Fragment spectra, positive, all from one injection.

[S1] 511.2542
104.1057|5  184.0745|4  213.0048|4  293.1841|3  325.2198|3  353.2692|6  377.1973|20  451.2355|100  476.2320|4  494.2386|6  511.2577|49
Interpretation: Tentative composition C26H39O10+. The call may need more than this one scan. Observed at 2.6 min.

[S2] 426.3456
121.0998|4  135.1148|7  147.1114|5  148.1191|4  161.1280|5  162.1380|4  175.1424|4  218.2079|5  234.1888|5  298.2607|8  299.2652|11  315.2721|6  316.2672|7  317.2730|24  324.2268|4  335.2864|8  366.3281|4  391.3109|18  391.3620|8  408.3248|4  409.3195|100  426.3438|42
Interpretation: Formula candidates: C27H44N3O+ 0.45. Precursor loses NH3 to 409.3195. Observed at 2.8 min.

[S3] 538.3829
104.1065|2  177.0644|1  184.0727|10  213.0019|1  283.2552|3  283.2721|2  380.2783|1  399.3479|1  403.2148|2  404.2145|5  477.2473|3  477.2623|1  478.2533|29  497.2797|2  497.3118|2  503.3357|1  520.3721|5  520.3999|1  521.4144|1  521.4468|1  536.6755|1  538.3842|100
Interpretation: Composition C27H57NO7P+; not identified further. Observed at 2.8 min.

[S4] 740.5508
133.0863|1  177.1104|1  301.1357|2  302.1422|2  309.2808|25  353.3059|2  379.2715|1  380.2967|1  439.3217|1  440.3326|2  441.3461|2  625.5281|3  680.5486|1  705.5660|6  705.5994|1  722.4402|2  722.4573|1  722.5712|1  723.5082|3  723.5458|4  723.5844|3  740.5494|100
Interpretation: Composition C38H78NO12+; not identified further. This scan alone may not settle the call. Observed at 2.8 min.

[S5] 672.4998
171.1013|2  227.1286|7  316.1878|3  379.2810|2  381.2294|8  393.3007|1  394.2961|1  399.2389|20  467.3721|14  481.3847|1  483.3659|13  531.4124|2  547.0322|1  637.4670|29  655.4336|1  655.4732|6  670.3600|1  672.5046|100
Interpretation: Tentative composition C37H70NO9+. Observed at 2.9 min.
Annotated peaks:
m/z 672.5046 C37H70NO9+ precursor
m/z 655.4732 C37H67O9+ loss of NH3
m/z 637.4670 C37H65O8+ loss of H2O + NH3
m/z 483.3659 C28H51O6+ loss of C9H19NO3
m/z 467.3721 C28H51O5+
m/z 399.2389 C21H35O7+
m/z 379.2810 C23H39O4+
m/z 227.1286 C12H19O4+
m/z 171.1013 C9H15O3+

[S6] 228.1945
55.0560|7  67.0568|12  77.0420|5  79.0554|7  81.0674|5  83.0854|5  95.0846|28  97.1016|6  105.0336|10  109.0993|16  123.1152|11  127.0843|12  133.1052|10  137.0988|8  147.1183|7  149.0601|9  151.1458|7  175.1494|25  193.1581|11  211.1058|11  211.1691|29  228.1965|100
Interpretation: Composition C13H26NO2+; not identified further. This scan alone may not settle the call. Observed at 3.0 min.

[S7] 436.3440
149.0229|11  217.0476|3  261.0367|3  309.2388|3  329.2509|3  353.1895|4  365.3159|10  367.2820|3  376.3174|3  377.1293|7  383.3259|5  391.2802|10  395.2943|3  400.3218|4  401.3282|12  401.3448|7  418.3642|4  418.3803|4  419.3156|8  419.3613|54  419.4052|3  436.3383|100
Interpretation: Composition C26H46NO4+; not identified further. This scan alone may not settle the call. Observed at 3.1 min.

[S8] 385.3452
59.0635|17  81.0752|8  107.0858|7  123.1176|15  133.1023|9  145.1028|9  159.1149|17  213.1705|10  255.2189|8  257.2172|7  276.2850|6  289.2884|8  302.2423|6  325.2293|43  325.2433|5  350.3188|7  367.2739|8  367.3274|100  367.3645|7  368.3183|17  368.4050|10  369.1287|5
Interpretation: Precursor loses NH3 to 368.3183. Low-mass fragments fit 123.1176 C9H15+, 107.0858 C8H11+. Observed at 3.2 min.

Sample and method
Sample origin: Mus musculus
Genotype: wild type
Method: QTOF positive mode
Treatment: palmitate + oleate
Material: macrophages
Title: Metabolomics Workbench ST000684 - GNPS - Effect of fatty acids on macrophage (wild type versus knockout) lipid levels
